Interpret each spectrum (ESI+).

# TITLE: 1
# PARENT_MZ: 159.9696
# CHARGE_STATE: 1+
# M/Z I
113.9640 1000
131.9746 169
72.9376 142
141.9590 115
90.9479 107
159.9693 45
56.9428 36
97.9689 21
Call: Likely inorganic or metal-containing ion. RT = 26 s

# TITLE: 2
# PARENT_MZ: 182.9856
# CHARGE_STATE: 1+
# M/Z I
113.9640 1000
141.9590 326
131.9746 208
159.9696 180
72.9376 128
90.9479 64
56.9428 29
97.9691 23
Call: Likely inorganic or metal-containing ion. RT = 33 s

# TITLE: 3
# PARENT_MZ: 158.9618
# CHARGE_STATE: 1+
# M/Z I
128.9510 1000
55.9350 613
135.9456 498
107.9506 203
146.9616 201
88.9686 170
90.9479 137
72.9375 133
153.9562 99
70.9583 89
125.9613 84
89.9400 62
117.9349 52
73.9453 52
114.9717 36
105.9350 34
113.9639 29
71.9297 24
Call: Likely inorganic or metal-containing ion. RT = 34 s

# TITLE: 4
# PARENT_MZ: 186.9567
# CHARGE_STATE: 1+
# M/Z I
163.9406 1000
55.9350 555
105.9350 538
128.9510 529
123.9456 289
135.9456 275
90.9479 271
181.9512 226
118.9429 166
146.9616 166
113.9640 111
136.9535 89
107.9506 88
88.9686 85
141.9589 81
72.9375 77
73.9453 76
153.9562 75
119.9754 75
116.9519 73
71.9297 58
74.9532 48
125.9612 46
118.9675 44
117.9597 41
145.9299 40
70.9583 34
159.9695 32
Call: Likely inorganic or metal-containing ion. RT = 34 s

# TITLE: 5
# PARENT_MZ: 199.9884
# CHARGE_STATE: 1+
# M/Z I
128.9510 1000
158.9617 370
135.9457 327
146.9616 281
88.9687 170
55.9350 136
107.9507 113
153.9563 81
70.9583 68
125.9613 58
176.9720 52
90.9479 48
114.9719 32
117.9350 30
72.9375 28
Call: Likely inorganic or metal-containing ion. RT = 34 s

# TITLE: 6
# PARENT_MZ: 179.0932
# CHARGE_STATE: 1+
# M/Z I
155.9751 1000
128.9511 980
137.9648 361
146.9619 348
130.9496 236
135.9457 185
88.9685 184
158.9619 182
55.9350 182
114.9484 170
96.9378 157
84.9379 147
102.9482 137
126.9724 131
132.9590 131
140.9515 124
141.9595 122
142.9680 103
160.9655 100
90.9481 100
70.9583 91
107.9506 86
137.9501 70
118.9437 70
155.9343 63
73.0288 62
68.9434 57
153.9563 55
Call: Composition C8H11N4O+; not identified further. A better scan would help confirm this. Much of the strong signal is not assigned to this ion. RT = 34 s

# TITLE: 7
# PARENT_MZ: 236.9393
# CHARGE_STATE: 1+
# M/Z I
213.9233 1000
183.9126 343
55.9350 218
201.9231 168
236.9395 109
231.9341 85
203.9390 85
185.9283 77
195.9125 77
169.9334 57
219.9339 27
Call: Likely inorganic or metal-containing ion. RT = 34 s

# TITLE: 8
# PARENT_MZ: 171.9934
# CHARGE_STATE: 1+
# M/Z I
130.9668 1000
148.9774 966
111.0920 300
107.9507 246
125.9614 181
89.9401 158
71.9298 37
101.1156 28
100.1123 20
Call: Likely inorganic or metal-containing ion. RT = 35 s

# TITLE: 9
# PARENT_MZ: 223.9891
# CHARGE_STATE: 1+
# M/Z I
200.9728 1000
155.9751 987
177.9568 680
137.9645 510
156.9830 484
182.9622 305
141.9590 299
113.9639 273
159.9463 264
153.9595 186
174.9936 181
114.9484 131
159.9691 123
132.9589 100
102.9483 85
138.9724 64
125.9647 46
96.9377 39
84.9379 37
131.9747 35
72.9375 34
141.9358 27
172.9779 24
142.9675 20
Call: Likely inorganic or metal-containing ion. RT = 35 s

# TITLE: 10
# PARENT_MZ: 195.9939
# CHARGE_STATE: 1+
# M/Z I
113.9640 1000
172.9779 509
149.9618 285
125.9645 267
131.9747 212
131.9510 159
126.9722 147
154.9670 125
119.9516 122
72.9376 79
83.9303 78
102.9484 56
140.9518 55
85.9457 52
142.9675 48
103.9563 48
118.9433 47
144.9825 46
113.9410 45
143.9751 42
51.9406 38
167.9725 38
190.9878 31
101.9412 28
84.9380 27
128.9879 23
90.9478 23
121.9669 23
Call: Likely inorganic or metal-containing ion. RT = 35 s

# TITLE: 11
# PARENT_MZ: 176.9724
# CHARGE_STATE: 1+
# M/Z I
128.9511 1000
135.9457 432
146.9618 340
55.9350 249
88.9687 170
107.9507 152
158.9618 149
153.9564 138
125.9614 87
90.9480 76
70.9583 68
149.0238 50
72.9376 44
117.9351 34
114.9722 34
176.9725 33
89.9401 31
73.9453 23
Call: Likely inorganic or metal-containing ion. RT = 37 s

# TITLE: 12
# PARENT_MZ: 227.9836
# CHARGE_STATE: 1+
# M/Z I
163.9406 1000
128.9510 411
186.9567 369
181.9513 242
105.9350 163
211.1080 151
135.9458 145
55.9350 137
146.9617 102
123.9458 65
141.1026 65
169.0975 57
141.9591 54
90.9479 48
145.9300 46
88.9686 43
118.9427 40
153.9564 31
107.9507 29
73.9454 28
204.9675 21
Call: Likely inorganic or metal-containing ion. RT = 46 s

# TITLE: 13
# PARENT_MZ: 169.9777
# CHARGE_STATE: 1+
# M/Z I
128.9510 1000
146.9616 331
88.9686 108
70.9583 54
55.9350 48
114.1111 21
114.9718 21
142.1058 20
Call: Likely inorganic or metal-containing ion. RT = 47 s

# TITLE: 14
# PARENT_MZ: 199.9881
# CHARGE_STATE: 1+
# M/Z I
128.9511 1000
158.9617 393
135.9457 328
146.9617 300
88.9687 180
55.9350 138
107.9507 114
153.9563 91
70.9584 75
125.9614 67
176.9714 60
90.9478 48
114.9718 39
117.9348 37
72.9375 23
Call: Likely inorganic or metal-containing ion. RT = 54 s

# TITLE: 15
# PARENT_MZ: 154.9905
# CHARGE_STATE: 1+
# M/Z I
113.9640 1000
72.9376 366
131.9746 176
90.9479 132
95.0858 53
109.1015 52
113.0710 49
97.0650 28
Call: Likely inorganic or metal-containing ion. RT = 57 s

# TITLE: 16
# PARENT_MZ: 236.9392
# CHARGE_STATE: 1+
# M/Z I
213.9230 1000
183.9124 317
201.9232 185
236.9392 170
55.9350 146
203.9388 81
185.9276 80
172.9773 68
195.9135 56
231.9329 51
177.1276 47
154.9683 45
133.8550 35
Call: Likely inorganic or metal-containing ion. RT = 62 s

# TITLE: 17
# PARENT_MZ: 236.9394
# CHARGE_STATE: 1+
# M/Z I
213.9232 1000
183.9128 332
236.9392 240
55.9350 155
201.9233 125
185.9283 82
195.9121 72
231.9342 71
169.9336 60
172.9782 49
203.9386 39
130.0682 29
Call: Likely inorganic or metal-containing ion. RT = 84 s

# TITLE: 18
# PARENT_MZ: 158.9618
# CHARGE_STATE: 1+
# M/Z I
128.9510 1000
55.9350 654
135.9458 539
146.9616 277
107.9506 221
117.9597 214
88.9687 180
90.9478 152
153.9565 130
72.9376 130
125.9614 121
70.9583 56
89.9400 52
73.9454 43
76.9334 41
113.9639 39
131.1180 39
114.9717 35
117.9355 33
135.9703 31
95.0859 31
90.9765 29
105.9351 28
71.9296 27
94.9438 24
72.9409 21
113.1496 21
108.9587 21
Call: Likely inorganic or metal-containing ion. RT = 88 s

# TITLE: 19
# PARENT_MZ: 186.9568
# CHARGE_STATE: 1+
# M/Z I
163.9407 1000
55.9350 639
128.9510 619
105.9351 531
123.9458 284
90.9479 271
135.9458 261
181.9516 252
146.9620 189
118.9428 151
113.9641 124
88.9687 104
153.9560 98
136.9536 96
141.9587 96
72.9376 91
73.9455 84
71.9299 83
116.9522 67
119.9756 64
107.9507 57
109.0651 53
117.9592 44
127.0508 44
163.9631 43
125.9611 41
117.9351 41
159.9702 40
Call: Likely inorganic or metal-containing ion. RT = 91 s

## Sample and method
Source given for the study: AH 48
Instrument: Q Exactive
Study: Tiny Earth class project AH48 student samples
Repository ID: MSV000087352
